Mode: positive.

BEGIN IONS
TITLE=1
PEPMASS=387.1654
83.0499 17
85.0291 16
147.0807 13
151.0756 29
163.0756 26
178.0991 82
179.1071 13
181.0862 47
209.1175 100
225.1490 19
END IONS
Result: C18H27O9+; most likely C18H26O9 as [M+H]+. No structure assigned. Confidence 0.83. Collision energy 27.5.
Peak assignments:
225.1490 C13H21O3+
209.1175 C12H17O3+
181.0862 C10H13O3+
179.1071 C11H15O2+
178.0991 C11H14O2+•
163.0756 C10H11O2+
151.0756 C9H11O2+
147.0807 C10H11O+
85.0291 C4H5O2+
83.0499 C5H7O+

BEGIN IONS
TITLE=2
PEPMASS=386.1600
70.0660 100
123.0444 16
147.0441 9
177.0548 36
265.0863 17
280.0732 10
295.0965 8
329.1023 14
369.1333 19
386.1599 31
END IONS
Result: Losses from the precursor: NH3 to 369.1333. Low-mass fragments fit 123.0444 C7H7O2+. Collision energy 27.5.

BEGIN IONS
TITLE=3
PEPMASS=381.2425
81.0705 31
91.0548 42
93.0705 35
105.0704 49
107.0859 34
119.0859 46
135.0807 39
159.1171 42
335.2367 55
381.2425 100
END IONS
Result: The ion is C25H33O3+. Confidence 0.99. Collision energy 27.5.
Peak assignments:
381.2425 precursor
159.1171 C12H15+
135.0807 C9H11O+
119.0859 C9H11+
107.0859 C8H11+
105.0704 C8H9+
93.0705 C7H9+
91.0548 C7H7+
81.0705 C6H9+

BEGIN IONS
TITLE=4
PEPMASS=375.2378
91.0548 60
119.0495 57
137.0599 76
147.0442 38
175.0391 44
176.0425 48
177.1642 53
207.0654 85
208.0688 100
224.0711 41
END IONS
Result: Low-mass fragments fit 137.0599 C8H9O2+, 91.0548 C7H7+. Commonly read as 91.0548 (benzyl or tropylium), though other structures fit. Collision energy 27.5.

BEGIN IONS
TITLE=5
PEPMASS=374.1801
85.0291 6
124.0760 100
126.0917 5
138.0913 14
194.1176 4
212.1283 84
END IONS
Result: Losses from the precursor: C6H10O5 to 212.1283. Low-mass fragments fit 138.0913 C8H12NO+, 124.0760 C7H10NO+, 85.0291 C4H5O2+. Candidate ion formulas, none certain: C17H28NO8+, score 0.23. Collision energy 27.5.

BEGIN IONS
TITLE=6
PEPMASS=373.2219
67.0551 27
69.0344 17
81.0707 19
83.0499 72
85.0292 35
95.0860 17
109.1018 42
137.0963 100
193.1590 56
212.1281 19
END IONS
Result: C19H33O7+; most likely C19H32O7 as [M+H]+. No structure assigned. Likely class: Fatty Acyls. Confidence 0.82. Collision energy 27.5.
Peak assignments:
193.1590 C13H21O+
137.0963 C9H13O+
109.1018 C8H13+
95.0860 C7H11+
85.0292 C4H5O2+
83.0499 C5H7O+
81.0707 C6H9+
69.0344 C4H5O+
67.0551 C5H7+

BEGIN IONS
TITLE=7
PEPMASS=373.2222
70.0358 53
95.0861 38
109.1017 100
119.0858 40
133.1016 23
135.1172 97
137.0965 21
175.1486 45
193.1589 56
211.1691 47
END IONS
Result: C19H33O7+; most likely C19H32O7 as [M+H]+. No structure assigned. Likely class: Fatty Acyls. Confidence 0.95. Collision energy 27.5.
Peak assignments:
211.1691 C13H23O2+
193.1589 C13H21O+
175.1486 C13H19+
137.0965 C9H13O+
135.1172 C10H15+
133.1016 C10H13+
119.0858 C9H11+
109.1017 C8H13+
95.0861 C7H11+
Possible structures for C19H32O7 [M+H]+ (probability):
CC1=CC(=O)CC(C)(C)C1CCC(C)OC1OC(CO)C(O)C(O)C1O (0.12)
other (0.88)

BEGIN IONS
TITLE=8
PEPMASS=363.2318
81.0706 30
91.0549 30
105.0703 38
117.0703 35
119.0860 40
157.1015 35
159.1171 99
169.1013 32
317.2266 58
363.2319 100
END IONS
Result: Best ion formula, uncertain: C25H31O2+. Confidence 0.54. Collision energy 27.5.
Peak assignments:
363.2319 precursor
317.2266 C24H29+ loss of CH2O2
169.1013 C13H13+
159.1171 C12H15+
157.1015 C12H13+
119.0860 C9H11+
117.0703 C9H9+
105.0703 C8H9+
91.0549 C7H7+
81.0706 C6H9+

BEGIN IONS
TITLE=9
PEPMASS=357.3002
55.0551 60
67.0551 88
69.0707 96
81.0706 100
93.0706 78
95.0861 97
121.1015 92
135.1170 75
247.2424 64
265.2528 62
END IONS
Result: A weak lead: MG 18:1, C21H40O4, [M+H]+. Confidence 0.51. Collision energy 27.5.
Peak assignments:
265.2528 C18H33O+ loss of C3H8O3
247.2424 C18H31+
135.1170 C10H15+
121.1015 C9H13+
95.0861 C7H11+
93.0706 C7H9+
81.0706 C6H9+
69.0707 C5H9+
67.0551 C5H7+
55.0551 C4H7+

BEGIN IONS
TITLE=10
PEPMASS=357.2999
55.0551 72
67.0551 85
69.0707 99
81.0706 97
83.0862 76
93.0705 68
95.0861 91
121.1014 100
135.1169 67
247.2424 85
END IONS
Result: A weak lead: MG 18:1, C21H40O4, [M+H]+. Confidence 0.51. Collision energy 27.5.
Peak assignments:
247.2424 C18H31+
135.1169 C10H15+
121.1014 C9H13+
95.0861 C7H11+
93.0705 C7H9+
83.0862 C6H11+
81.0706 C6H9+
69.0707 C5H9+
67.0551 C5H7+
55.0551 C4H7+

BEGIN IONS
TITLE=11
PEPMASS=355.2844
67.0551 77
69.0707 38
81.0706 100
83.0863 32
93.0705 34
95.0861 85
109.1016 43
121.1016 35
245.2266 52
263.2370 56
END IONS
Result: C21H39O4+; most likely C21H38O4 as [M+H]+. No structure assigned. Confidence 0.97. Collision energy 27.5.
Peak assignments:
263.2370 C18H31O+ loss of C3H8O3
245.2266 C18H29+
121.1016 C9H13+
109.1016 C8H13+
95.0861 C7H11+
93.0705 C7H9+
83.0863 C6H11+
81.0706 C6H9+
69.0707 C5H9+
67.0551 C5H7+

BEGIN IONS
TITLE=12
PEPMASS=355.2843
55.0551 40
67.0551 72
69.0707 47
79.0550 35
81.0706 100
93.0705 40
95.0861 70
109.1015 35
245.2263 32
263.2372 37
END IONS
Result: C21H39O4+; most likely C21H38O4 as [M+H]+. No structure assigned. Confidence 0.96. Collision energy 27.5.
Peak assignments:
263.2372 C18H31O+ loss of C3H8O3
245.2263 C18H29+
109.1015 C8H13+
95.0861 C7H11+
93.0705 C7H9+
81.0706 C6H9+
79.0550 C6H7+
69.0707 C5H9+
67.0551 C5H7+
55.0551 C4H7+

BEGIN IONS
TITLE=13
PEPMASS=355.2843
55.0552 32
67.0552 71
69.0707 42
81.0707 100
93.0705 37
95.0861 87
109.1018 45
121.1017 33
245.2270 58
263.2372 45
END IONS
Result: C21H39O4+; most likely C21H38O4 as [M+H]+. No structure assigned. Confidence 0.96. Collision energy 27.5.
Peak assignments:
263.2372 C18H31O+ loss of C3H8O3
245.2270 C18H29+
121.1017 C9H13+
109.1018 C8H13+
95.0861 C7H11+
93.0705 C7H9+
81.0707 C6H9+
69.0707 C5H9+
67.0552 C5H7+
55.0552 C4H7+

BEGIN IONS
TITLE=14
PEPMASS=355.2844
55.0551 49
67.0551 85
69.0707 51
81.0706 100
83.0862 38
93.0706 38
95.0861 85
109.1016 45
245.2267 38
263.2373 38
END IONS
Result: C21H39O4+; most likely C21H38O4 as [M+H]+. No structure assigned. Confidence 0.96. Collision energy 27.5.
Peak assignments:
263.2373 C18H31O+ loss of C3H8O3
245.2267 C18H29+
109.1016 C8H13+
95.0861 C7H11+
93.0706 C7H9+
83.0862 C6H11+
81.0706 C6H9+
69.0707 C5H9+
67.0551 C5H7+
55.0551 C4H7+

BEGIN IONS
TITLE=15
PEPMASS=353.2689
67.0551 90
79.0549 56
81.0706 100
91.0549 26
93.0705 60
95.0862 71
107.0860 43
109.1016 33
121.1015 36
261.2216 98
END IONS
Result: A weak lead: MG 18:3, C21H36O4, [M+H]+. Confidence 0.57. Collision energy 27.5.
Peak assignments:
261.2216 C18H29O+ loss of C3H8O3
121.1015 C9H13+
109.1016 C8H13+
107.0860 C8H11+
95.0862 C7H11+
93.0705 C7H9+
91.0549 C7H7+
81.0706 C6H9+
79.0549 C6H7+
67.0551 C5H7+

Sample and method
Study organism: Laurus nobilis
Mass spectrometer: Q Exactive
Data set: Reference metabolome of Laurus nobilis, several tissues, redundant spectra removed
